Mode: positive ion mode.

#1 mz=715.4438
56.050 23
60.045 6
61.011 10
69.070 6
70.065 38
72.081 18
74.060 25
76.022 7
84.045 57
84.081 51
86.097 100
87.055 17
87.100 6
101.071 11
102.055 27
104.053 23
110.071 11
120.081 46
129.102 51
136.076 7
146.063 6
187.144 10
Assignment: Low-mass fragments fit 129.102 C6H13N2O+, 120.081 C8H10N+, 110.071 C5H8N3+, 102.055 C4H8NO2+, 101.071 C4H9N2O+, 87.055 C3H7N2O+, 86.097 C5H12N+, 84.081 C5H10N+, 84.045 C4H6NO+, 74.060 C3H8NO+, 72.081 C4H10N+, 70.065 C4H8N+, 69.070 C5H9+, 60.045 C2H6NO+, 56.050 C3H6N+. Formula: undetermined. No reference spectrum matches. Observed at 4.1 min.

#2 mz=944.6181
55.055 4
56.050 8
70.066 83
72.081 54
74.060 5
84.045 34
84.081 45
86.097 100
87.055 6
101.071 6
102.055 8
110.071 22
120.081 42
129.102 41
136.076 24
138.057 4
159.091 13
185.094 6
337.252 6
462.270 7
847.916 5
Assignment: Ion C52H86N3O12+, likely [2M+NH4]+ of C26H41NO6; structure open. This ion alone may not settle the call. Observed at 4.2 min.
Peak formulas, by exact mass: 55.055 C4H7+ | 56.050 C3H6N+ | 70.066 C4H8N+ | 72.081 C4H10N+ | 74.060 C3H8NO+ | 84.045 C4H6NO+ | 84.081 C5H10N+ | 86.097 C5H12N+ | 87.055 C3H7N2O+ | 101.071 C4H9N2O+ | 102.055 C4H8NO2+ | 110.071 C5H8N3+ | 120.081 C8H10N+ | 129.102 C6H13N2O+ | 136.076 C8H10NO+ | 159.091 C10H11N2+ | 462.270 C22H40NO9+

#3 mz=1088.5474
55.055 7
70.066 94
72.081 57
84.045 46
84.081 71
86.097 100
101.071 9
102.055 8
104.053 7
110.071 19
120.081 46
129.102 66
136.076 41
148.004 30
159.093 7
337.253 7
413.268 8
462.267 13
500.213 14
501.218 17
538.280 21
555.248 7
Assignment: Low-mass fragments fit 136.076 C8H10NO+, 129.102 C6H13N2O+, 120.081 C8H10N+, 110.071 C5H8N3+, 102.055 C4H8NO2+, 101.071 C4H9N2O+, 86.097 C5H12N+, 84.081 C5H10N+, 84.045 C4H6NO+, 72.081 C4H10N+, 70.066 C4H8N+, 55.055 C4H7+. Formula: undetermined. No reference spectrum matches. Observed at 4.3 min.
